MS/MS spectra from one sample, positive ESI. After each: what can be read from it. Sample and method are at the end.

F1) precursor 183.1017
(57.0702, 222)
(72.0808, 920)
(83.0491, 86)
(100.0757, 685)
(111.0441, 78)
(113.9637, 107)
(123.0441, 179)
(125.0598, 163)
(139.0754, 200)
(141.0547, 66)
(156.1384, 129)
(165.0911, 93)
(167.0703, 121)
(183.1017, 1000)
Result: Composition C10H15O3+; not identified further. It comes off at 222 s.

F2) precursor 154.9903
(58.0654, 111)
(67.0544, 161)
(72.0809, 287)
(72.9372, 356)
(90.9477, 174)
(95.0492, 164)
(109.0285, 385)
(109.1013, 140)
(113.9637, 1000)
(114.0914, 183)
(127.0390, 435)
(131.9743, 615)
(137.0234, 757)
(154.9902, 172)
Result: Probably not a sample metabolite as such: iron adduct ion, FeC4H7N2O+. (p = 0.93). It comes off at 223 s.

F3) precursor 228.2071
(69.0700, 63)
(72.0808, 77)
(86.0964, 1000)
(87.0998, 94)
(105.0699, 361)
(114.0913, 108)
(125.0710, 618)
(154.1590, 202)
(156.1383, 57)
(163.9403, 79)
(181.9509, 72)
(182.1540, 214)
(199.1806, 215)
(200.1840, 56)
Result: Composition C12H26N3O+; not identified further. This scan alone may not settle the call. (p = 0.91). It comes off at 223 s.
Peak formulas, by exact mass: 69.0700 C5H9+ (C7H17N3O lost) | 72.0808 C4H10N+ (C8H16N2O lost) | 86.0964 C5H12N+ (C7H14N2O lost) | 105.0699 C8H9+ (C4H17N3O lost) | 114.0913 C6H12NO+ (C6H14N2 lost) | 125.0710 C6H9N2O+ (C6H17N lost) | 154.1590 C10H20N+ (C2H6N2O lost) | 156.1383 C9H18NO+ (C3H8N2 lost) | 182.1540 C11H20NO+ (CH6N2 lost) | 199.1806 C11H23N2O+ (CH3N lost)

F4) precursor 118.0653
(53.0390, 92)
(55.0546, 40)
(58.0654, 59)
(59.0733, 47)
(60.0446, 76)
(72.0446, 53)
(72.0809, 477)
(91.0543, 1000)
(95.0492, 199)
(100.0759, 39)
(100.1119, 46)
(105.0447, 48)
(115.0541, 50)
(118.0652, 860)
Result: Ion formula probably C8H8N+. Likely class: Benzene and substituted derivatives. (p = 0.75). It comes off at 223 s.
Peak formulas, by exact mass: 53.0390 C4H5+ (C4H3N lost) | 91.0543 C7H7+ (HCN lost) | 118.0652 precursor

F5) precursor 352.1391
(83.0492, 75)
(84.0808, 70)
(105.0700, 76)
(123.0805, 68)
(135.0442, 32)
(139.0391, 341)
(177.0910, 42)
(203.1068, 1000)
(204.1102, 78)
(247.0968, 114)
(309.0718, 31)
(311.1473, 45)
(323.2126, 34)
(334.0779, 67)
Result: Ion formula probably C17H22NO7+. (p = 0.89). It comes off at 223 s.
Peak formulas, by exact mass: 83.0492 C5H7O+ | 84.0808 C5H10N+ | 105.0700 C8H9+ | 123.0805 C8H11O+ | 139.0391 C7H7O3+ | 177.0910 C11H13O2+ (C6H9NO5 lost) | 203.1068 C13H15O2+ (C4H7NO5 lost) | 247.0968 C14H15O4+ (C3H7NO3 lost)

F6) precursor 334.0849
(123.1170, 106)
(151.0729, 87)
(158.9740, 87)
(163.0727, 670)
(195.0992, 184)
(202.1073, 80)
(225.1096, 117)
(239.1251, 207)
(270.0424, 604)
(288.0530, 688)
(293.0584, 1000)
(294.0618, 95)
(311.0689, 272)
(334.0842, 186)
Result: Low-mass fragments fit 123.1170 C9H15+. It comes off at 224 s.

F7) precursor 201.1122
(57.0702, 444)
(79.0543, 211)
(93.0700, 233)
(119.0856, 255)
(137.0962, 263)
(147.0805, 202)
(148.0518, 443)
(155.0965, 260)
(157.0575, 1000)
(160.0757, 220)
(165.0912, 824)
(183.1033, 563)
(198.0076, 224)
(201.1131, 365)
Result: Likely formula C10H16O4 ([M+H]+, ion C10H17O4+). It comes off at 224 s.

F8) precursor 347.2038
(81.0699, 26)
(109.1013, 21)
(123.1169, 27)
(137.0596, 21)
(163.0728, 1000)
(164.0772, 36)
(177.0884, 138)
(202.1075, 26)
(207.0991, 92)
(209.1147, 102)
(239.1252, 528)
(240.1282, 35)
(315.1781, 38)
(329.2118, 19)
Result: [M+H]+ of C13H26N6O5; best candidate, uncertain: COCNc1nc(N(COC)COC)nc(N(COC)COC)n1. Likely class: Triazines. (p = 0.69). It comes off at 226 s.
Ranked candidates for C13H26N6O5 [M+H]+: COCNc1nc(N(COC)COC)nc(N(COC)COC)n1 69% | something else 31%
Peak formulas, by exact mass: 163.0728 C6H7N6+ (C7H20O5 lost) | 177.0884 C7H9N6+ (C6H18O5 lost)

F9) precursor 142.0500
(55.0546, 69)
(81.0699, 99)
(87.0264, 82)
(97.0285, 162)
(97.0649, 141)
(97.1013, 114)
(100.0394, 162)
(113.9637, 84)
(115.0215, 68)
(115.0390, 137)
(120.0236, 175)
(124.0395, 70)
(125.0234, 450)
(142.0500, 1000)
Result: Composition C6H8NO3+; not identified further. This scan alone may not settle the call. (p = 0.97). It comes off at 227 s.
Peak formulas, by exact mass: 55.0546 C4H7+ (C2HNO3 lost) | 97.0285 C5H5O2+ (CH3NO lost) | 100.0394 C4H6NO2+ (C2H2O lost) | 115.0390 C5H7O3+ (HCN lost) | 124.0395 C6H6NO2+ (H2O lost) | 125.0234 C6H5O3+ (NH3 lost) | 142.0500 precursor

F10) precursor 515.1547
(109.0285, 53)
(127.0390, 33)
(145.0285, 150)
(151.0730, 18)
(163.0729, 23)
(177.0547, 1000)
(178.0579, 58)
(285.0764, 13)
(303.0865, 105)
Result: Likely formula C26H26O11 ([M+H]+, ion C26H27O11+). Likely class: Cinnamic acids and derivatives. (p = 0.71). It comes off at 227 s.
Ranked candidates for C26H28O12 [M+H-H2O]+: COc1cc(C=CC(=O)OC2C(O)C(O)C(O)C(OC(=O)C=Cc3ccc(O)c(OC)c3)C2O)ccc1O 9% | COc1cc(C=CC(=O)OC2C(O)C(O)C(OC(=O)C=Cc3ccc(O)c(OC)c3)C(O)C2O)ccc1O 6% | something else 85%
Peak formulas, by exact mass: 109.0285 C6H5O2+ | 145.0285 C9H5O2+ | 177.0547 C10H9O3+ | 303.0865 C16H15O6+

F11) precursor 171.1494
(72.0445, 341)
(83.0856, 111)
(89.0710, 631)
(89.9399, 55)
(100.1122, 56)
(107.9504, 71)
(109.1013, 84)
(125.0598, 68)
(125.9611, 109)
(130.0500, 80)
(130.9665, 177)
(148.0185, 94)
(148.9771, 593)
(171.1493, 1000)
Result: [M+H]+ of C9H18N2O; best candidate, uncertain: 3-Cyclohexyl-1,1-dimethylurea, CN(C)C(=O)NC1CCCCC1. It comes off at 231 s.

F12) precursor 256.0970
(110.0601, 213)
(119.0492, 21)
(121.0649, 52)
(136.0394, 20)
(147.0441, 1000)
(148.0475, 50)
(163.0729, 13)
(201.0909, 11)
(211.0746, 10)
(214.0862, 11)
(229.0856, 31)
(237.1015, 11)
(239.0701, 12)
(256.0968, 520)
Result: Tentatively N-(3-hydroxyphenyl)-3-(4-hydroxyphenyl)prop-2-enamide, O=C(C=Cc1ccc(O)cc1)Nc1cccc(O)c1 or a related isomer (C15H13NO3, [M+H]+). Likely class: Cinnamic acids and derivatives. (p = 0.51). It comes off at 232 s.
Ranked candidates for C15H13NO3 [M+H]+: N,3-bis(4-hydroxyphenyl)prop-2-enamide, O=C(C=Cc1ccc(O)cc1)Nc1ccc(O)cc1 18% | N-(3-hydroxyphenyl)-3-(4-hydroxyphenyl)prop-2-enamide, O=C(C=Cc1ccc(O)cc1)Nc1cccc(O)c1 4% | something else 78%
Peak formulas, by exact mass: 110.0601 C6H8NO+ (C9H6O2 lost) | 121.0649 C8H9O+ (C7H5NO2 lost) | 147.0441 C9H7O2+ (C6H7NO lost) | 256.0968 precursor

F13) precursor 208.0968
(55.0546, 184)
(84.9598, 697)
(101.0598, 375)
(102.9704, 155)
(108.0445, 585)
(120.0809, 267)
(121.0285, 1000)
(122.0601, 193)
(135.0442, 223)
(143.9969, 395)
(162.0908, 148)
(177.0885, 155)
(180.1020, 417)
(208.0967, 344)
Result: Composition C11H14NO3+; not identified further. This scan alone may not settle the call. (p = 0.97). It comes off at 233 s.
Ranked candidates for C11H15NO4 [M+H-H2O]+: 5-[2-formyl-5-(hydroxymethyl)pyrrol-1-yl]pentanoic acid, O=Cc1ccc(CO)n1CCCCC(=O)O (in silico) 12% | something else 88%
Peak formulas, by exact mass: 55.0546 C4H7+ (C7H7NO3 lost) | 101.0598 C5H9O2+ (C6H5NO lost) | 108.0445 C6H6NO+ (C5H8O2 lost) | 120.0809 C8H10N+ (C3H4O3 lost) | 121.0285 C7H5O2+ (C4H9NO lost) | 122.0601 C7H8NO+ (C4H6O2 lost) | 135.0442 C8H7O2+ (C3H7NO lost) | 162.0908 C10H12NO+ (CH2O2 lost) | 180.1020 C10H14NO2+ (CO lost) | 208.0967 precursor

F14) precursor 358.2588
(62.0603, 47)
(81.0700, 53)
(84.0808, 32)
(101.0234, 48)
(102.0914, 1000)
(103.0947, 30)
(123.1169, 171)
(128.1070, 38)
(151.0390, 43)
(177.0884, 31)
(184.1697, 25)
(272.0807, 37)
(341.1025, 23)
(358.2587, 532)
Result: Ion formula probably C19H36NO5+. (p = 0.61). It comes off at 233 s.
Ranked candidates for C19H35NO5 [M+H]+: CCCCOC(=O)CCC(=O)OC1CC(C)(C)N(CCO)C(C)(C)C1 (in silico) 12% | something else 88%
Peak formulas, by exact mass: 62.0603 C2H8NO+ | 81.0700 C6H9+ | 101.0234 C4H5O3+ | 102.0914 C5H12NO+ | 123.1169 C9H15+ | 151.0390 C8H7O3+ | 358.2587 precursor

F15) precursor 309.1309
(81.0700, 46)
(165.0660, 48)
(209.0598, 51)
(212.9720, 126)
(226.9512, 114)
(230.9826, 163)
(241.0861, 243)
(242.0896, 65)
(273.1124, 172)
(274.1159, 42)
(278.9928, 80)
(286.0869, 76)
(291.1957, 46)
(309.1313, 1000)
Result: Ion formula probably C14H22NaO6+. Another ion of the same compound would help confirm this. It comes off at 233 s.

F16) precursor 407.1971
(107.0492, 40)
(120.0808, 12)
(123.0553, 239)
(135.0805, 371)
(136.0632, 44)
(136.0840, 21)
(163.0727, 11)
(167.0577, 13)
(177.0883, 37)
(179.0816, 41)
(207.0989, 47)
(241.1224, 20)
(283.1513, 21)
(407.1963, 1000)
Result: Ion formula probably C24H27N2O4+. (p = 0.69). It comes off at 237 s.
Ranked candidates for C24H27N2O4 [M]+: CC(C)(c1ccc(O)cc1)c1ccc(OCC(O)C[n+]2cccc(C(N)=O)c2)cc1 (in silico) 15% | something else 85%
Peak formulas, by exact mass: 107.0492 C7H7O+ | 123.0553 C6H7N2O+ | 135.0805 C9H11O+ | 136.0632 C7H8N2O+• | 179.0816 C9H11N2O2+ | 241.1224 C16H17O2+ (C8H10N2O2 lost) | 407.1963 precursor

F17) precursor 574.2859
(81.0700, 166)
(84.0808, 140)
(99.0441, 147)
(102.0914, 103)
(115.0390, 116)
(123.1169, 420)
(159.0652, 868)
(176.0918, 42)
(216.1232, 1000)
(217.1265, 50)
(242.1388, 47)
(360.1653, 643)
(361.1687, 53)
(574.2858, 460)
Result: Ion formula probably C27H44NO12+. (p = 0.78). It comes off at 238 s.
Peak formulas, by exact mass: 81.0700 C6H9+ | 84.0808 C5H10N+ | 99.0441 C5H7O2+ | 102.0914 C5H12NO+ | 115.0390 C5H7O3+ | 123.1169 C9H15+ | 159.0652 C7H11O4+ | 176.0918 C7H14NO4+ | 216.1232 C10H18NO4+ | 242.1388 C12H20NO4+ | 360.1653 C16H26NO8+ | 574.2858 precursor

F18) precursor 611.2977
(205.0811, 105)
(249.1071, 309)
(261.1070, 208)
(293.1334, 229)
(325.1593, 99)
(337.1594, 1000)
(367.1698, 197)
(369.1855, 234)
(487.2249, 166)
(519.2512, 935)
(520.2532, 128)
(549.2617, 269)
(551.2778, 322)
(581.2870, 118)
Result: Mass differences fit CH2O to 581.2870, C2H4O2 to 551.2778. It comes off at 238 s.

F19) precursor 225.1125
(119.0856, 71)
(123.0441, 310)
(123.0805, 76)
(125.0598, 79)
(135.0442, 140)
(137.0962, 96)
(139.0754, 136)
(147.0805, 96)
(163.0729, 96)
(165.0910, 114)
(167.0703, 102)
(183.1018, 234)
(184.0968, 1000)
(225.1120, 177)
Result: Composition C12H17O4+; not identified further. (p = 0.99). It comes off at 239 s.
Peak formulas, by exact mass: 119.0856 C9H11+ (C3H6O4 lost) | 123.0441 C7H7O2+ (C5H10O2 lost) | 123.0805 C8H11O+ (C4H6O3 lost) | 125.0598 C7H9O2+ (C5H8O2 lost) | 135.0442 C8H7O2+ (C4H10O2 lost) | 137.0962 C9H13O+ (C3H4O3 lost) | 139.0754 C8H11O2+ (C4H6O2 lost) | 147.0805 C10H11O+ (C2H6O3 lost) | 165.0910 C10H13O2+ (C2H4O2 lost) | 167.0703 C9H11O3+ (C3H6O lost) | 183.1018 C10H15O3+ (C2H2O lost) | 225.1120 precursor

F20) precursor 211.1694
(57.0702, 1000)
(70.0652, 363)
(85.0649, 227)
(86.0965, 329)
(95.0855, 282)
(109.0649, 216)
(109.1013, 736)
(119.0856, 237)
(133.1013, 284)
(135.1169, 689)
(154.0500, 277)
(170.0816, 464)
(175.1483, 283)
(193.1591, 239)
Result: Mass differences fit H2O to 193.1591, 2 H2O to 175.1483. Low-mass fragments fit 135.1169 C10H15+, 109.1013 C8H13+, 109.0649 C7H9O+, 95.0855 C7H11+, 85.0649 C5H9O+, 57.0702 C4H9+. It comes off at 240 s.

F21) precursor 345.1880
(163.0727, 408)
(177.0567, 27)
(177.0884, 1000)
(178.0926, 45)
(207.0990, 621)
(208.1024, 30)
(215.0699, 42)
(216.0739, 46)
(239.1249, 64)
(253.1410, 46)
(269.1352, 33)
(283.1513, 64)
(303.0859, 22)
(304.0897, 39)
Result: Ion formula probably C13H25N6O5+. Another ion of the same compound would help confirm this. (p = 0.78). It comes off at 241 s.
Peak formulas, by exact mass: 163.0727 C6H7N6+ (C7H18O5 lost) | 177.0884 C7H9N6+ (C6H16O5 lost) | 239.1249 C9H15N6O2+ (C4H10O3 lost) | 253.1410 C10H17N6O2+ (C3H8O3 lost) | 283.1513 C11H19N6O3+ (C2H6O2 lost)

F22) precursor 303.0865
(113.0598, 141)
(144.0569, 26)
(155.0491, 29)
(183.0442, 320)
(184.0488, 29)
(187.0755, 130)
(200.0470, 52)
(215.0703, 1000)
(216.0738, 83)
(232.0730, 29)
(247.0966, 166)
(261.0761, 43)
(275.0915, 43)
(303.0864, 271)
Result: Tentatively COc1cc(C=O)cc(-c2cc(C=O)cc(OC)c2O)c1O or a related isomer (C16H14O6, [M+H]+). (p = 0.51). It comes off at 241 s.
Ranked candidates for C16H14O6 [M+H]+: COc1cc(C=O)cc(-c2cc(C=O)cc(OC)c2O)c1O 42% | something else 58%
Peak formulas, by exact mass: 113.0598 C6H9O2+ (C10H6O4 lost) | 183.0442 C12H7O2+ (C4H8O4 lost) | 187.0755 C12H11O2+ (C4H4O4 lost) | 215.0703 C13H11O3+ (C3H4O3 lost) | 247.0966 C14H15O4+ (C2O2 lost) | 261.0761 C14H13O5+ (C2H2O lost) | 275.0915 C15H15O5+ (CO lost) | 303.0864 precursor

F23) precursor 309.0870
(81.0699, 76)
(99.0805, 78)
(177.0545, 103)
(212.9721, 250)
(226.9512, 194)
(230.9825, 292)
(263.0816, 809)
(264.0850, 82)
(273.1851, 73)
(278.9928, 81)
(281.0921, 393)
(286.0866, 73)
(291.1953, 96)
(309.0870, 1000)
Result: Likely Flazin, O=C(O)c1cc2c([nH]c3ccccc32)c(-c2ccc(CO)o2)n1 (C17H12N2O4, [M+H]+). This scan alone may not settle the call. (p = 0.71). It comes off at 241 s.
Ranked candidates for C17H12N2O4 [M+H]+: Flazin, O=C(O)c1cc2c([nH]c3ccccc32)c(-c2ccc(CO)o2)n1 71% | something else 29%
Peak formulas, by exact mass: 177.0545 C10H9O3+ (C7H4N2O lost) | 263.0816 C16H11N2O2+ (CH2O2 lost) | 281.0921 C16H13N2O3+ (CO lost) | 309.0870 precursor

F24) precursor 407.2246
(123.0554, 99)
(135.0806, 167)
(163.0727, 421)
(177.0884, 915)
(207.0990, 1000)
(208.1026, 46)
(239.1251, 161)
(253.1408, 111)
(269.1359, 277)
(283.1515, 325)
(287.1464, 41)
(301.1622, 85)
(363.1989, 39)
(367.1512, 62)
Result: Likely formula C15H30N6O7 ([M+H]+, ion C15H31N6O7+). (p = 0.75). It comes off at 242 s.
Ranked candidates for C15H30N6O7 [M+H]+: COCOCN(COC)c1nc(N(CO)COC)nc(N(COC)COC)n1 49% | something else 51%
Peak formulas, by exact mass: 123.0554 C6H7N2O+ | 135.0806 C9H11O+ | 163.0727 C6H7N6+ | 177.0884 C7H9N6+ | 207.0990 C8H11N6O+ | 287.1464 C10H19N6O4+ (C5H12O3 lost) | 301.1622 C11H21N6O4+ (C4H10O3 lost)

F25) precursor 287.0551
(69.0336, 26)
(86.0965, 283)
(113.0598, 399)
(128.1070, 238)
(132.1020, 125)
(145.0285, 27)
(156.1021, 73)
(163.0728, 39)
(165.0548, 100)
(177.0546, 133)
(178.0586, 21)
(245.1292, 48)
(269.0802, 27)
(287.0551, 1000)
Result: Low-mass fragments fit 132.1020 C6H14NO2+, 86.0965 C5H12N+, 69.0336 C4H5O+. Possible markers: 86.0965 (leucine or isoleucine immonium). It comes off at 242 s.

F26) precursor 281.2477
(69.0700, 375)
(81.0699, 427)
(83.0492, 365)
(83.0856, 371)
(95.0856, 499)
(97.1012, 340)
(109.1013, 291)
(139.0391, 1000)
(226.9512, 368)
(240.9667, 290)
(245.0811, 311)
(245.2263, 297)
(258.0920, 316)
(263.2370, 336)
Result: Composition C18H33O2+; not identified further. Likely class: Fatty Acyls. (p = 1.00). It comes off at 243 s.
Peak formulas, by exact mass: 69.0700 C5H9+ | 81.0699 C6H9+ | 83.0492 C5H7O+ (C13H26O lost) | 83.0856 C6H11+ (C12H22O2 lost) | 95.0856 C7H11+ (C11H22O2 lost) | 97.1012 C7H13+ (C11H20O2 lost) | 109.1013 C8H13+ (C10H20O2 lost) | 245.2263 C18H29+ (2 H2O lost) | 263.2370 C18H31O+ (H2O lost)

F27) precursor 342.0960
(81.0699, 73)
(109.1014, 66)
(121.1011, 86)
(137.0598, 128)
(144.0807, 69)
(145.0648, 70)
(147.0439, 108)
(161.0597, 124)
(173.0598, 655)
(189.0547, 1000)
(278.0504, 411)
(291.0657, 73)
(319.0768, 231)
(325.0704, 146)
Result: Ion formula probably C18H16NO6+. This scan alone may not settle the call. (p = 0.55). It comes off at 244 s.
Peak formulas, by exact mass: 81.0699 C6H9+ | 137.0598 C8H9O2+ | 144.0807 C10H10N+ (C8H6O6 lost) | 145.0648 C10H9O+ (C8H7NO5 lost) | 147.0439 C9H7O2+ (C9H9NO4 lost) | 161.0597 C10H9O2+ (C8H7NO4 lost) | 173.0598 C11H9O2+ (C7H7NO4 lost) | 189.0547 C11H9O3+ (C7H7NO3 lost) | 325.0704 C18H13O6+ (NH3 lost)

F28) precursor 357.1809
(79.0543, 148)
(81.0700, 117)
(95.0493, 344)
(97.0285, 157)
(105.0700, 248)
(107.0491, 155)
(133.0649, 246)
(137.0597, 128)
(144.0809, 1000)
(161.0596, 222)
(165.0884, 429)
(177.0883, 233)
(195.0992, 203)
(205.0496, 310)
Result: Ion formula probably C20H25N2O4+. This scan alone may not settle the call. (p = 0.75). It comes off at 245 s.
Peak formulas, by exact mass: 79.0543 C6H7+ | 81.0700 C6H9+ | 95.0493 C6H7O+ | 97.0285 C5H5O2+ | 105.0700 C8H9+ | 107.0491 C7H7O+ | 133.0649 C9H9O+ | 137.0597 C8H9O2+ | 144.0809 C10H10N+ | 161.0596 C10H9O2+ (C10H16N2O2 lost) | 205.0496 C11H9O4+ (C9H16N2 lost)

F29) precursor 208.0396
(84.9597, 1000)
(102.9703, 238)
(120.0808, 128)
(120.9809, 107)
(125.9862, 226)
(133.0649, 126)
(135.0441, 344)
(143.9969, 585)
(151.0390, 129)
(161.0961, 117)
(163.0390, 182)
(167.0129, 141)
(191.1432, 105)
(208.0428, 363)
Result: Not annotated. It comes off at 245 s.

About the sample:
Mass spectrometer: Q Exactive
Study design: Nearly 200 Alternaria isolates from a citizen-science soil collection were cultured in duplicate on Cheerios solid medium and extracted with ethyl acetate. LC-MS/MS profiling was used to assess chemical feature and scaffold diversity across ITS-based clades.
Run type: blank
Method: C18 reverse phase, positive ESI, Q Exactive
Title: Chemical and Genetic Fungal Diversity
Accession: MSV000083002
